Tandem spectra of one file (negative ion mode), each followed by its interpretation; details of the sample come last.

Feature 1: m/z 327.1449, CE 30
[59.014, 999] "C2H3O2-"
[59.085, 374]
Tentative composition C16H23O7-. This scan alone may not settle the call. The spectrum may be mixed. tR 404 s.

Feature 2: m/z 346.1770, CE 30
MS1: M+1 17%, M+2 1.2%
[55.019, 168] "C3H3O-"
[59.014, 999] "C2H3O2-"
[72.072, 169]
[206.923, 162]
[248.209, 208]
Tentative composition C18H24N3O4-. tR 404 s.

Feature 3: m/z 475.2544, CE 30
[59.014, 999] "C2H3O2-"
[87.009, 336] "C3H3O3-"
[130.834, 277]
[177.024, 285]
[382.669, 299]
Tentative composition C23H39O10-. The spectrum may be mixed. tR 404 s.

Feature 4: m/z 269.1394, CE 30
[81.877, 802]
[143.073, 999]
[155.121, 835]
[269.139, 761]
Tentative composition C14H21O5-. This scan alone may not settle the call. The spectrum may be mixed. tR 404 s.

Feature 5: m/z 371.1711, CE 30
[59.014, 999] "C2H3O2-"
[86.902, 293]
[90.018, 276]
The ion is C18H27O8-. This scan alone may not settle the call. The spectrum may be mixed. tR 404 s.

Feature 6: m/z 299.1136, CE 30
[59.014, 889] "C2H3O2-"
[87.009, 474] "C3H3O3-"
[113.061, 375] "C6H9O2- loss of C8H10O5"
[217.003, 999]
[288.179, 346]
[299.113, 492] "C14H19O7- (precursor)"
Tentative composition C14H19O7-. This scan alone may not settle the call. The spectrum may be mixed. tR 404 s.

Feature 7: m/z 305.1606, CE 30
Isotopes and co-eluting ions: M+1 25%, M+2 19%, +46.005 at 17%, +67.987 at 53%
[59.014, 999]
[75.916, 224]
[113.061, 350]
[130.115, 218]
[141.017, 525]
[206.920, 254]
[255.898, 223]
The ion is C14H25O7-. This scan alone may not settle the call. tR 404 s.

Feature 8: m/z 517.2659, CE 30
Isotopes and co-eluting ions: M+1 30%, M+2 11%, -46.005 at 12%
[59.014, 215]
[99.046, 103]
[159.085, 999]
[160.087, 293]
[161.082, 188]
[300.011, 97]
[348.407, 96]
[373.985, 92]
No confident match or formula. tR 404 s.

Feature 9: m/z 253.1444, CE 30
[78.982, 179]
[81.938, 210]
[157.009, 187]
[171.103, 319] "C9H15O3- loss of C5H6O"
[209.155, 999] "C13H21O2- loss of CO2"
C14H21O4-; most likely C14H22O4 as [M-H]-. No structure assigned. The spectrum may be mixed. tR 404 s.
Ranked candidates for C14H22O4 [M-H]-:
- C=C1C(=O)OC(CCCCCCCC)C1C(=O)O (26%)
- 4-methyl-2-octyl-5-oxo-2H-furan-3-carboxylic acid, CCCCCCCCC1OC(=O)C(C)=C1C(=O)O (5%)
- none of these (69%)

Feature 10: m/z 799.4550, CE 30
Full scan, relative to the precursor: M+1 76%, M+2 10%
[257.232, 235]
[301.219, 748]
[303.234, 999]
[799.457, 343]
C45H68O10P-; most likely C45H69O10P as [M-H]-. No structure assigned. tR 404 s.

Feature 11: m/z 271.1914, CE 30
[59.014, 524] "C2H3O2-"
[69.893, 376]
[87.009, 531] "C3H3O3- loss of C12H24O"
[183.103, 565] "C10H15O3- loss of C5H12O"
[271.192, 999] "C15H27O4- (precursor)"
Tentative composition C15H27O4-. The spectrum may be mixed. tR 404 s.

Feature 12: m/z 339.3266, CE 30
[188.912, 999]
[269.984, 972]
Tentative composition C22H43O2-. This scan alone may not settle the call. The spectrum may be mixed. tR 404 s.

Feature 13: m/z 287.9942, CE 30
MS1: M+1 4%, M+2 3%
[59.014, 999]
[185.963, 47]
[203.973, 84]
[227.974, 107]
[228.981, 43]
Mass differences fit C2H4O2 to 227.974. Ranked ion formulas (unconfirmed): C8H8N3O5P2- 0.51; C6H11NO8PS- 0.24. Top candidate: [M-H]- of C8H9N3O5P2. If C8H8N3O5P2-: fragment formulas: 227.974 C6H4N3O3P2-, 203.973 C4H4N3O3P2-, 59.014 C2H3O2-. tR 405 s.

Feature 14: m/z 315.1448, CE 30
[50.014, 158]
[59.014, 999] "C2H3O2-"
[87.009, 352] "C3H3O3-"
[143.038, 145]
[143.072, 172] "C7H11O3- loss of C8H12O4"
[255.122, 145]
[297.247, 162]
[315.143, 251] "C15H23O7- (precursor)"
Tentative composition C15H23O7-. This scan alone may not settle the call. The spectrum may be mixed. tR 405 s.

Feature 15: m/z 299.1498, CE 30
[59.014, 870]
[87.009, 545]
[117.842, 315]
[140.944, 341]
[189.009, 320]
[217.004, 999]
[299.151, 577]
Tentative composition C15H23O6-. This scan alone may not settle the call. The spectrum may be mixed. tR 405 s.

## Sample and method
Sample origin: Caenorhabditis elegans
Mass spectrometer: Thermo Orbitrap ID-X Tribrid
Genotype: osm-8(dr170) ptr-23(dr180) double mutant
Method: negative mode lipidomics, C18
Medium: NGM plates with OP50, 51 mM NaCl
Time: day 1 adult
Material: whole worms (day 1 adults)
Sample: sample source: C.Elegans tissue
Title: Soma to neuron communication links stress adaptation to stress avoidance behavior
